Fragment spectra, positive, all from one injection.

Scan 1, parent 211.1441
211.144 100 C11H19N2O2+ precursor
86.097 68 C5H12N+
70.066 54 C4H8N+
144.961 40
116.966 36
98.060 19 C5H8NO+
183.149 14 C10H19N2O+ (CO lost)
138.129 9 C9H16N+ (C2H3NO2 lost)
200.919 7
114.091 7 C6H12NO+ (C5H7NO lost)
Likely Cyclo(proline-leucine), CC(C)CC1NC(=O)C2CCCN2C1=O or a close isomer (C11H18N2O2, [M+H]+). Confidence 0.75. Observed at 10 s.
Ranked candidates for C11H18N2O2 [M+H]+: Cyclo(proline-leucine), CC(C)CC1NC(=O)C2CCCN2C1=O: 0.40 | something else: 0.60

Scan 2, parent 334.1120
167.032 100 C6H8NaO4+
158.044 71
199.058 53 C7H12NaO5+
158.027 18
97.029 12 C5H5O2+
172.043 12
302.088 12
189.967 10
136.062 9 C5H6N5+
215.128 8 C10H16N4Na+
C12H17N5NaO5+; most likely C12H17N5O5 as [M+Na]+. No structure assigned. Another ion of the same compound would help confirm this. Confidence 0.76. Observed at 17 s.

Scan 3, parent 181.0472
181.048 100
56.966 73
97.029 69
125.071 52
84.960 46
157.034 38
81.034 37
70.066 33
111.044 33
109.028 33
By mass alone: 111.044 C6H7O2+, 109.028 C6H5O2+, 97.029 C5H5O2+, 81.034 C5H5O+. Observed at 18 s.

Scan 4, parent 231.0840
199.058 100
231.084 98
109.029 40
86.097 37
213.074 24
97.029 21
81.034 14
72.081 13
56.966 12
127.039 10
Mass differences fit H2O to 213.074, CH4O to 199.058. By mass alone: 81.034 C5H5O+. Observed at 19 s.

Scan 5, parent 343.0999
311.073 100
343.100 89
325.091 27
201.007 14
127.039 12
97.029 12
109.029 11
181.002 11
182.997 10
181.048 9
C13H20NaO9+; most likely C13H20O9 as [M+Na]+. No structure assigned. Observed at 19 s.

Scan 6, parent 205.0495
205.049 100 C11H9O4+ precursor
108.045 22
121.028 18 C7H5O2+ (C4H4O2 lost)
121.065 17 C8H9O+ (C3O3 lost)
149.060 15 C9H9O2+ (C2O2 lost)
135.044 12 C8H7O2+ (C3H2O2 lost)
131.049 11 C9H7O+ (C2H2O3 lost)
177.054 10 C10H9O3+ (CO lost)
109.029 8 C6H5O2+ (C5H4O2 lost)
134.061 7
Composition C11H9O4+; not identified further. Confidence 1.00. Observed at 24 s.

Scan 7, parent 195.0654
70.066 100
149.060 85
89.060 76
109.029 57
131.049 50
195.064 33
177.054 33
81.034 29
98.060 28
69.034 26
Mass differences fit CH2O2 to 149.060, CH2O2 + H2O to 131.049. By mass alone: 109.029 C6H5O2+, 89.060 C4H9O2+, 81.034 C5H5O+, 69.034 C4H5O+. Often a marker: 89.060 (polyethylene glycol unit); isomers are possible. Observed at 27 s.

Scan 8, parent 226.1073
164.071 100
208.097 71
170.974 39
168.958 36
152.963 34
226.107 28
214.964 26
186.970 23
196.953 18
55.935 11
C11H16NO4+; most likely C11H15NO4 as [M+H]+. No structure assigned. Observed at 28 s.

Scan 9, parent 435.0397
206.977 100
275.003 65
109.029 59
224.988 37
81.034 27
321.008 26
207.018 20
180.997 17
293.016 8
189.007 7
By mass alone: 109.029 C6H5O2+, 81.034 C5H5O+. Ranked ion formulas (unconfirmed): C11H16KN4O12+ 0.09. Observed at 31 s.

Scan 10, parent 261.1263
197.128 100 C10H17N2O2+ (CH4OS lost)
169.134 18 C9H17N2O+ (C2H4O2S lost)
261.127 15 C11H21N2O3S+ precursor
218.745 14
70.066 10 C4H8N+
136.076 10 C8H10NO+
141.102 9 C7H13N2O+
107.050 8 C7H7O+
109.029 5 C6H5O2+
85.040 5 C3H5N2O+
C11H21N2O3S+; most likely C11H20N2O3S as [M+H]+. No structure assigned. This scan alone may not settle the call. Confidence 0.87. Observed at 31 s.

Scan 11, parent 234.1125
162.054 100
134.060 55 C8H8NO+
218.082 44 C12H12NO3+ (CH4 lost)
146.060 43 C9H8NO+ (C4H8O2 lost)
176.070 42 C10H10NO2+ (C3H6O lost)
190.086 39 C11H12NO2+ (C2H4O lost)
172.075 37 C11H10NO+ (C2H6O2 lost)
221.001 37
200.070 36 C12H10NO2+ (CH6O lost)
176.042 31
Ion formula probably C13H16NO3+. Confidence 0.90. Observed at 40 s.
Ranked candidates for C13H15NO3 [M+H]+: 7-(diethylamino)-4-hydroxy-1-benzopyran-2-one, CCN(CC)c1ccc2c(O)cc(=O)oc2c1: 0.15 | something else: 0.85

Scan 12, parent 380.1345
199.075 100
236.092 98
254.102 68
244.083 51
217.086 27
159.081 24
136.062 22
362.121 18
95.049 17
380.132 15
By mass alone: 136.062 C5H6N5+, 95.049 C6H7O+. Often a marker: 136.062 (protonated adenine); isomers are possible. Observed at 41 s.

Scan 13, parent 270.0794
163.042 100 C6H11O3S+
118.065 75 C8H8N+
146.060 73 C9H8NO+
206.081 69 C11H12NO3+ (CH4OS lost)
61.011 54 C2H5S+
178.087 49 C10H12NO2+ (C2H4O2S lost)
174.055 45 C10H8NO2+ (C2H8O2S lost)
147.068 23 C9H9NO+•
220.856 16
246.971 14
Ion formula probably C12H16NO4S+. Confidence 0.50. Observed at 51 s.

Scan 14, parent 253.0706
161.060 100 C10H9O2+ (C2H4O4 lost)
189.055 87 C11H9O3+ (CH2O2 + H2O lost)
235.060 74
205.049 58 C11H9O4+ (CH4O2 lost)
149.060 48 C9H9O2+
217.049 46
171.044 43 C11H7O2+ (CH6O4 lost)
177.054 40 C10H9O3+ (C2H4O3 lost)
253.070 37 C12H13O6+ precursor
207.065 36 C11H11O4+ (CH2O2 lost)
C12H13O6+; most likely C12H12O6 as [M+H]+. No structure assigned. Confidence 0.86. Observed at 52 s.

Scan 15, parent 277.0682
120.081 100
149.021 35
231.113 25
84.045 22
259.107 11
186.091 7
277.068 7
By mass alone: 84.045 C4H6NO+. Often a marker: 84.045 (glutamate or glutamine fragment); isomers are possible. Observed at 63 s.

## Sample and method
The study covers: Botrytis cinerea, Bacillus subtilis
Acquired on: Q Exactive HF
Preparation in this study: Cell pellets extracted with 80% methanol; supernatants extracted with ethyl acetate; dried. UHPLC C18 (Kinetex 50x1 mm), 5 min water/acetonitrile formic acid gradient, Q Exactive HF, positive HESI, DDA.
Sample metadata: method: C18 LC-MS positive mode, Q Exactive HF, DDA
Data set: Botrytis-Bacillus - Interaction
